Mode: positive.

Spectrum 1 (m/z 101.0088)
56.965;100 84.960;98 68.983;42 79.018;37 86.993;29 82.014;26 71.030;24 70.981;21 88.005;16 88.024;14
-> Losses from the precursor: CH4O to 68.983. Retention time: 133 s.

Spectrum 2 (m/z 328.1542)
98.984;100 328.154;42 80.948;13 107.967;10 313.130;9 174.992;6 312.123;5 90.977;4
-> Best ion formula, uncertain: C19H22NO4+. This scan alone may not settle the call. Much of the strong signal is not assigned to this ion. Retention time: 134 s.

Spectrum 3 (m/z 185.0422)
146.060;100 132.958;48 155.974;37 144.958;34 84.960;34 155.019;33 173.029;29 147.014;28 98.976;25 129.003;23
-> Best ion formula, uncertain: C6H10NaO5+. The call may need more than this one scan. Much of the strong signal is not assigned to this ion. Retention time: 135 s.

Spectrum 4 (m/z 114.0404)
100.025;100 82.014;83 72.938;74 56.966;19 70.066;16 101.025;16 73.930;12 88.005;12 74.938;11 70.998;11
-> Probably not a sample metabolite as such: magnesium adduct ion, MgC3H8NO2+. Confidence 0.73. Retention time: 135 s.

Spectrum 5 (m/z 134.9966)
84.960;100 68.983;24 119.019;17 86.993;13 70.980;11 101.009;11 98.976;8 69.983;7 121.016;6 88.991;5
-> Probably not a sample metabolite as such: calcium adduct ion, CaC2H7O4+. Confidence 0.68. Retention time: 135 s.

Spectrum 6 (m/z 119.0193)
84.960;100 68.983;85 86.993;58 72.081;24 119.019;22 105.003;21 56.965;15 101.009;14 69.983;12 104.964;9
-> Probably not a sample metabolite as such: magnesium adduct ion, MgC2H7O4+. Confidence 0.71. Retention time: 136 s.

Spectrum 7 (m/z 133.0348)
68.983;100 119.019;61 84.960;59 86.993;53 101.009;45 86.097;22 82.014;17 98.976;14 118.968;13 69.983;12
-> Probably not a sample metabolite as such: magnesium adduct ion, MgC3H9O4+. Confidence 0.57. Retention time: 136 s.

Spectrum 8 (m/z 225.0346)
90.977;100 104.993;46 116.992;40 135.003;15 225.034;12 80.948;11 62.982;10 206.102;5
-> Formula candidates: C7H14O4PS+ (52% of fragment height). Retention time: 136 s.

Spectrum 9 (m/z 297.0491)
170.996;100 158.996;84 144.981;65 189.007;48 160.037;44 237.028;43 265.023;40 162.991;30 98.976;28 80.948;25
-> Losses from the precursor: CH4O to 265.023, C2H4O2 to 237.028. Retention time: 136 s.

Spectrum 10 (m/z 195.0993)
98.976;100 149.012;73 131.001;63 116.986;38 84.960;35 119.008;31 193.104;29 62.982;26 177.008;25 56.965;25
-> No confident match or formula. Retention time: 138 s.

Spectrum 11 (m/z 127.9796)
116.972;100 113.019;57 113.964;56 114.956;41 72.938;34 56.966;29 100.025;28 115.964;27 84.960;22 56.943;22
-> Likely inorganic or metal-containing ion. Confidence 0.80. Retention time: 138 s.

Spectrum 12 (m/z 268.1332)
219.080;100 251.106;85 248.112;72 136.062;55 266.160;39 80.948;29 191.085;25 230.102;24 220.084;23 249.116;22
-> Losses from the precursor: NH3 to 251.106. Peaks explained: 251.106 C17H15O2+, 219.080 C16H11O+. [M+H]+ of C17H17NO2; a weak lead is 1-methoxy-5,6,6a,7-tetrahydro-4H-dibenzo[de,g]quinolin-2-ol, COc1c(O)cc2c3c1-c1ccccc1CC3NCC2 or something close to it. Retention time: 139 s.

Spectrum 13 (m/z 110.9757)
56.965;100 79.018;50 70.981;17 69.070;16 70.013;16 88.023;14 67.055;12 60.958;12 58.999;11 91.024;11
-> Unknown. Retention time: 139 s.

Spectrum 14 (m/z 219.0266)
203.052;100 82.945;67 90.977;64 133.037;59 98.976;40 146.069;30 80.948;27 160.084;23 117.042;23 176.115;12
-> No annotation. Retention time: 140 s.

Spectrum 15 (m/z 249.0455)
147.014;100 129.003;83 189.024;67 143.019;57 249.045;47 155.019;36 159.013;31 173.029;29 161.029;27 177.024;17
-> Losses from the precursor: C2H4O2 to 189.024. Retention time: 140 s.

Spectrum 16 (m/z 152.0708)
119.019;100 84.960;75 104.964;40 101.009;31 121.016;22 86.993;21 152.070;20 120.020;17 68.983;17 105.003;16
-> Best ion formula, uncertain: C8H10NO2+. This ion alone may not settle the call. Much of the strong signal is not assigned to this ion. Retention time: 140 s.

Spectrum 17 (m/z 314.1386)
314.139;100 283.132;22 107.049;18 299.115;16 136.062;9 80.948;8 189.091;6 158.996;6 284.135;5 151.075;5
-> C18H20NO4+; most likely C18H19NO4 as [M+H]+. No structure assigned. Retention time: 140 s.

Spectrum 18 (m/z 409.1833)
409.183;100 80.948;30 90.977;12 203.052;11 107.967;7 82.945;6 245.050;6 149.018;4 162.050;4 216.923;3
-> C19H30NaO8+; most likely C19H30O8 as [M+Na]+. No structure assigned. Retention time: 141 s.

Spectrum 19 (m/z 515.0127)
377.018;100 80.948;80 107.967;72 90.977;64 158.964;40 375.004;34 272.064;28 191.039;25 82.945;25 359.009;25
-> Not annotated. Retention time: 141 s.

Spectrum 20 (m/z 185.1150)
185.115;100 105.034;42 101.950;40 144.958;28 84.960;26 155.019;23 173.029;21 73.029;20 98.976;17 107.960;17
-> Not annotated. Retention time: 142 s.

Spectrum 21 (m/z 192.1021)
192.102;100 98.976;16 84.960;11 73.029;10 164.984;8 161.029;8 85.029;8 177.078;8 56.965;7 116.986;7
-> Small ions: 85.029 C4H5O2+, 73.029 C3H5O2+. Retention time: 142 s.

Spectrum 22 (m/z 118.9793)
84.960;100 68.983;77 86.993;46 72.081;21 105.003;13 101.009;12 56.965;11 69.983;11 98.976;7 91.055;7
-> Likely inorganic or metal-containing ion. Confidence 0.80. Retention time: 142 s.

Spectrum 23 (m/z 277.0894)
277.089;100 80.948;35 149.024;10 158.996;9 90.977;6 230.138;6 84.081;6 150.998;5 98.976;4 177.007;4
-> Small ions: 84.081 C5H10N+. Retention time: 143 s.

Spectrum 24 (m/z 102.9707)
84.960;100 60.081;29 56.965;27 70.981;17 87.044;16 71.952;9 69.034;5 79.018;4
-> Losses from the precursor: H2O to 84.960, CH2O2 to 56.965. Retention time: 143 s.

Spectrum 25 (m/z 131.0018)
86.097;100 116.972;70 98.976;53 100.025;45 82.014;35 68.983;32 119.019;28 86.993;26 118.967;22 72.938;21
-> Likely inorganic or metal-containing ion. Confidence 0.80. Retention time: 144 s.

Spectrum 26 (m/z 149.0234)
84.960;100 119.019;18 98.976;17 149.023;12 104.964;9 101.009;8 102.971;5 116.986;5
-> Likely inorganic or metal-containing ion. Confidence 0.80. Retention time: 144 s.

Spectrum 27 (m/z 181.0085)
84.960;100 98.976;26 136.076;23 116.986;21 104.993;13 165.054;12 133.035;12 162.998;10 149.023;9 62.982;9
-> Losses from the precursor: H2O to 162.998. Retention time: 145 s.

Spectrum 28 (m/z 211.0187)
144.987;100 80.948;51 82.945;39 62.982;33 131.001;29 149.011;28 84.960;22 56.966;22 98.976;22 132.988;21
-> Probably not a sample metabolite as such: calcium adduct ion, CaC4H13NO4S+. Confidence 0.53. Retention time: 145 s.

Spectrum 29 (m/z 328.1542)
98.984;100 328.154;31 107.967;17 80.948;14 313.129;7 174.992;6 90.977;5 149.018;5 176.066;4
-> Best ion formula, uncertain: C19H22NO4+. This scan alone may not settle the call. Much of the strong signal is not assigned to this ion. Retention time: 146 s.

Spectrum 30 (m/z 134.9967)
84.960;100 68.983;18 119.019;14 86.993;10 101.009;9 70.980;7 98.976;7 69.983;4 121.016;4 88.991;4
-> Probably not a sample metabolite as such: calcium adduct ion, CaC2H7O4+. Confidence 0.68. Retention time: 146 s.

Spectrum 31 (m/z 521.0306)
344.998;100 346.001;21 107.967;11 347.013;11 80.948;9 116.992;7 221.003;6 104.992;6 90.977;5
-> Not annotated. Retention time: 146 s.

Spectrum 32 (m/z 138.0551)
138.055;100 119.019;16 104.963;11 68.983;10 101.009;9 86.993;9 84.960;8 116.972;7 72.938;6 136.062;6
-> Best ion formula, uncertain: C7H8NO2+. The call may need more than this one scan. Retention time: 146 s.

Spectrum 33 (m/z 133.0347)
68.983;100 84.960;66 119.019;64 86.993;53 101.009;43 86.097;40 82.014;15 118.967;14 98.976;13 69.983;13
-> Probably not a sample metabolite as such: magnesium adduct ion, MgC3H9O4+. Confidence 0.57. Retention time: 147 s.

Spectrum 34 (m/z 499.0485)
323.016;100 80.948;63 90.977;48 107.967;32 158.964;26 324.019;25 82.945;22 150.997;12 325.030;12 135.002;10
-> C21H16NaO13+; most likely C21H16O13 as [M+Na]+. No structure assigned. Much of the strong signal is not assigned to this ion. Retention time: 147 s.

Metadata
Source: Nelumbo nucifera
Acquired on: Q Exactive
Study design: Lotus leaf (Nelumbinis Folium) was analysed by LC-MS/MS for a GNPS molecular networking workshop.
Sample metadata: method: Q Exactive; material: leaf
Study: Workshop molecular network
Tags: Lotus leaf (Nelumbinis Folium), GNPS
